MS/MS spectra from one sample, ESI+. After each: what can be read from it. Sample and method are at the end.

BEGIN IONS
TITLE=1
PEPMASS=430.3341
95.0834 97
120.0817 860 C8H10N+
121.0618 90
149.0668 86
166.0864 999 C9H12NO2+
173.1309 81
237.1612 84
412.3360 90
428.3448 144
430.3293 290 precursor
END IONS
Best ion formula, uncertain: C27H44NO3+. A better scan would help confirm this. Estimated probability 0.90. It comes off at 459 s.

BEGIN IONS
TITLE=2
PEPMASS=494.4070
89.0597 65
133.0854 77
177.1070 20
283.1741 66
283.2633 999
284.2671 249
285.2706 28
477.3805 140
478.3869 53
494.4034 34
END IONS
Composition C26H56NO7+; not identified further. Some main peaks are unassigned, so the spectrum may be mixed. It comes off at 451 s.

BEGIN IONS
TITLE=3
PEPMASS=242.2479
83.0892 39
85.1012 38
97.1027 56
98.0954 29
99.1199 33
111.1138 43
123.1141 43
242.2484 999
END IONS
Best ion formula, uncertain: C15H32NO+. It comes off at 450 s.

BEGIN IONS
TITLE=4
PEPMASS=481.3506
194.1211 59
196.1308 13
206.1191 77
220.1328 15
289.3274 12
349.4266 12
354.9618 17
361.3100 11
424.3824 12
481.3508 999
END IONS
Best ion formula, uncertain: C26H50NaO6+. This ion alone may not settle the call. It comes off at 460 s.

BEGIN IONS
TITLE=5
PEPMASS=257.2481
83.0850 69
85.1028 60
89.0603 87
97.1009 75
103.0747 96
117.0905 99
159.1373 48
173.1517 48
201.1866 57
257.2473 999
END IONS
Composition C16H33O2+; not identified further. It comes off at 454 s.

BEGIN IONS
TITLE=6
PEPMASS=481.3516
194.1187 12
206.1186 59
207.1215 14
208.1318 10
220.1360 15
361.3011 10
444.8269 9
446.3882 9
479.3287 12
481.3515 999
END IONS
No confident formula. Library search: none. It comes off at 460 s.

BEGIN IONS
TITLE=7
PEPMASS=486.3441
264.2698 412 C18H34N+
265.2554 118
306.2771 163
324.2882 160
366.2990 124
384.3151 137
426.3219 999 C24H44NO5+
427.3239 268
483.4019 260
486.3491 620 precursor
END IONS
Ion C26H48NO7+, likely [M+H]+ of C26H47NO7; structure open. A better scan would help confirm this. Estimated probability 0.75. It comes off at 449 s.
Ranked candidates for C26H47NO7 [M+H]+: [(2S,3S,4R)-2-acetamido-3,4-diacetyloxyoctadecyl] acetate, CCCCCCCCCCCCCCC(OC(C)=O)C(OC(C)=O)C(COC(C)=O)NC(C)=O (0.31); [(2R,3R,6S)-2-acetamido-3,6-diacetyloxyoctadecyl] acetate, CCCCCCCCCCCCC(CCC(OC(C)=O)C(COC(C)=O)NC(C)=O)OC(C)=O (0.03); something else (0.66)

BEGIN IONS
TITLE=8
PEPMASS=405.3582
85.1020 138 C6H13+
89.0597 689
97.1010 64 C7H13+
99.1159 71
133.0851 449
135.0965 56
151.0967 192 C6H15O4+
177.1125 165
195.1223 720 C8H19O5+
405.3580 999 precursor
END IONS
Best ion formula, uncertain: C23H49O5+. A better scan would help confirm this. Estimated probability 0.73. It comes off at 456 s.
Ranked candidates for C23H48O5 [M+H]+: 2-[2-[2-(2-pentadecoxyethoxy)ethoxy]ethoxy]ethanol, CCCCCCCCCCCCCCCOCCOCCOCCOCCO (0.29); 2-[2-[2-(2-pentadecan-8-yloxyethoxy)ethoxy]ethoxy]ethanol, CCCCCCCC(CCCCCCC)OCCOCCOCCOCCO (0.03); something else (0.68)

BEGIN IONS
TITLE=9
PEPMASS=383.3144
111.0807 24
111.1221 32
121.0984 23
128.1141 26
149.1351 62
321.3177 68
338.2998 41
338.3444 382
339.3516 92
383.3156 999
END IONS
Best ion formula, uncertain: C21H44NaO4+. This ion alone may not settle the call. It comes off at 459 s.

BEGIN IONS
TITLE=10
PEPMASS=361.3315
85.1013 248 C6H13+
89.0598 595
90.0549 65
133.0859 358
151.0970 999 C6H15O4+
159.1168 59
173.0535 67
345.3252 59
359.2963 95
361.3315 191 precursor
END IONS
Ion C21H45O4+, likely [M+H]+ of C21H44O4; structure open. A better scan would help confirm this. Estimated probability 0.88. It comes off at 458 s.
Ranked candidates for C21H44O4 [M+H]+: 2-[2-(2-pentadecoxyethoxy)ethoxy]ethanol, CCCCCCCCCCCCCCCOCCOCCOCCO (0.35); something else (0.65)

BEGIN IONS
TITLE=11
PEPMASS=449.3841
89.0598 694
98.9864 130
133.0860 854
177.1129 356
183.1735 138
239.1497 642 C10H23O6+
283.2620 999
284.2693 137
299.2929 152
449.3852 936 precursor
END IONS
Ion C25H53O6+, likely [M+H]+ of C25H52O6; structure open. A better scan would help confirm this. Estimated probability 0.77. It comes off at 455 s.
Ranked candidates for C25H52O6 [M+H]+: CCCCCCCCCCCCCCCOCCOCCOCCOCCOCCO (0.28); CCCCCCCCOCCOCCOCCOCCOCCOCCCCCCC (0.05); CCCCCCCCCCOCCOCCOCCOCCOCCOCCCCC (0.05); something else (0.62)

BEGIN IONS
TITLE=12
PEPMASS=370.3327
86.0964 507 C5H12N+
88.1047 91
109.0990 85
122.1024 85
132.1032 999 C6H14NO2+
147.1136 91
149.1361 94
189.0724 85
216.1889 94
352.3208 140 C22H42NO2+
END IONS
Composition C22H44NO3+; not identified further. A better scan would help confirm this. Estimated probability 0.96. It comes off at 449 s.

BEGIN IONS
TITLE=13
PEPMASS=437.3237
89.0598 28
98.9849 318
107.0866 27 C8H11+
109.1003 30
230.0097 31
362.3110 30
385.7520 29
401.7150 29
435.3212 70
437.3246 999 precursor
END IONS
Best ion formula, uncertain: C24H46NaO5+. This ion alone may not settle the call. Estimated probability 0.59. It comes off at 461 s.

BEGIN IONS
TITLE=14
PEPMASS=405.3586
86.1063 68
89.0601 999
107.0688 79
133.0866 494
151.0961 82 C6H15O4+
177.1125 165
195.1219 811
196.1274 116
211.2400 84
405.3591 847 precursor
END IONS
Best ion formula, uncertain: C23H49O5+. A better scan would help confirm this. Estimated probability 0.73. It comes off at 457 s.
Ranked candidates for C23H48O5 [M+H]+: 2-[2-[2-(2-pentadecoxyethoxy)ethoxy]ethoxy]ethanol, CCCCCCCCCCCCCCCOCCOCCOCCOCCO (0.29); 2-[2-[2-(2-pentadecan-8-yloxyethoxy)ethoxy]ethoxy]ethanol, CCCCCCCC(CCCCCCC)OCCOCCOCCOCCO (0.03); something else (0.68)

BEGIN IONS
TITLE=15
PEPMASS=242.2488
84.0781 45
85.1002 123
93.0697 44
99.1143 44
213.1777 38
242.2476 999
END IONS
Best ion formula, uncertain: C15H32NO+. A better scan would help confirm this. It comes off at 449 s.

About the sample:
Organism: Homo sapiens
Mass spectrometer: maXis impact HD
Preparation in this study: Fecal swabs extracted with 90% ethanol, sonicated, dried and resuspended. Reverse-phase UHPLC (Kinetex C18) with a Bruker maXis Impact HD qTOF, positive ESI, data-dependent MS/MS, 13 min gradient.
Material: stool (fecal swab)
Extract: 90% ethanol-water
Method: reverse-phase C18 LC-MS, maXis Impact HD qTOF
Title: American Gut Phase 1 - Metabolomics
Accession: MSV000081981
